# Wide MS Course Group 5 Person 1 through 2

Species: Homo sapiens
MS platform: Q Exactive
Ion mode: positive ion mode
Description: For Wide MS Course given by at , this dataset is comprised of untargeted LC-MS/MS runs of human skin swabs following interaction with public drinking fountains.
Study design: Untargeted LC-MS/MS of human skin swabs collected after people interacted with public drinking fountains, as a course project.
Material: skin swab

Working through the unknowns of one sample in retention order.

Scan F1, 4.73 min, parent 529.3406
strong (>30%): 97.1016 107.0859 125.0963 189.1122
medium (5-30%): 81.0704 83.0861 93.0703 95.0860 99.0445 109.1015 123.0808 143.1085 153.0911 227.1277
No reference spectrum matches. No confident formula. Low-mass fragments fit 109.1015 C8H13+, 107.0859 C8H11+, 99.0445 C5H7O2+, 97.1016 C7H13+, 95.0860 C7H11+, 93.0703 C7H9+, 83.0861 C6H11+, 81.0704 C6H9+.

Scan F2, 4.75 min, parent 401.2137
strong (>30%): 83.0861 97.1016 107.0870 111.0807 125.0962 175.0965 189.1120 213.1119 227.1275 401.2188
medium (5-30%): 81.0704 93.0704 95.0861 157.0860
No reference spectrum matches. No confident formula. Low-mass fragments fit 157.0860 C8H13O3+, 111.0807 C7H11O+, 97.1016 C7H13+, 95.0861 C7H11+, 93.0704 C7H9+, 83.0861 C6H11+, 81.0704 C6H9+.

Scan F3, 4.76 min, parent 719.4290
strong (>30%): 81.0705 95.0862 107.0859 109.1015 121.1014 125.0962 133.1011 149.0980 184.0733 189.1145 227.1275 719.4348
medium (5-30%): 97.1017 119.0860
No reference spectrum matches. No confident formula. Low-mass fragments fit 119.0860 C9H11+, 109.1015 C8H13+, 107.0859 C8H11+, 97.1017 C7H13+, 95.0862 C7H11+, 81.0705 C6H9+.

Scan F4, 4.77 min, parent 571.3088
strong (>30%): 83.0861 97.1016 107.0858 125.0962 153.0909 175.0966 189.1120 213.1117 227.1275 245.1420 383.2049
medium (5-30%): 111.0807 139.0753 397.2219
Ion formula probably C29H47O11+. A better scan would help confirm this.
Peak assignments: 83.0861 C6H11+; 97.1016 C7H13+; 107.0858 C8H11+; 111.0807 C7H11O+; 139.0753 C8H11O2+; 153.0909 C9H13O2+; 175.0966 C8H15O4+; 189.1120 C9H17O4+; 213.1117 C11H17O4+; 227.1275 C12H19O4+; 383.2049 C20H31O7+; 397.2219 C21H33O7+

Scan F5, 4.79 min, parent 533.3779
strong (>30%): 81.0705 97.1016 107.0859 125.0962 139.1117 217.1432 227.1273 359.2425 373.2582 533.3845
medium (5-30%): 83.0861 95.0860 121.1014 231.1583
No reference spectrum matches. No confident formula. Low-mass fragments fit 139.1117 C9H15O+, 107.0859 C8H11+, 97.1016 C7H13+, 95.0860 C7H11+, 83.0861 C6H11+, 81.0705 C6H9+.

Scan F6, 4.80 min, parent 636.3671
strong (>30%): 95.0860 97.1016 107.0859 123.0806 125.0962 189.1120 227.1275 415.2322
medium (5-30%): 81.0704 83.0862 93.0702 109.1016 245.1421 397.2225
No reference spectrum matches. No confident formula. Low-mass fragments fit 109.1016 C8H13+, 107.0859 C8H11+, 97.1016 C7H13+, 95.0860 C7H11+, 93.0702 C7H9+, 83.0862 C6H11+, 81.0704 C6H9+.

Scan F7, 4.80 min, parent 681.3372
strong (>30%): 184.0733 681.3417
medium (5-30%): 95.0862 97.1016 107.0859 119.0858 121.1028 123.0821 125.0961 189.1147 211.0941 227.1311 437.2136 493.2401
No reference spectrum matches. No confident formula. Low-mass fragments fit 119.0858 C9H11+, 107.0859 C8H11+, 97.1016 C7H13+, 95.0862 C7H11+.

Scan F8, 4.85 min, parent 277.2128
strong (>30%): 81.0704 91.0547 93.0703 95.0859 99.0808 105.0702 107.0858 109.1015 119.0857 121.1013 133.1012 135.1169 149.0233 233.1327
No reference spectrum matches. Formula candidates: C13H29N2O4+, score 0.08. Low-mass fragments fit 109.1015 C8H13+, 99.0808 C6H11O+, 95.0859 C7H11+, 81.0704 C6H9+.
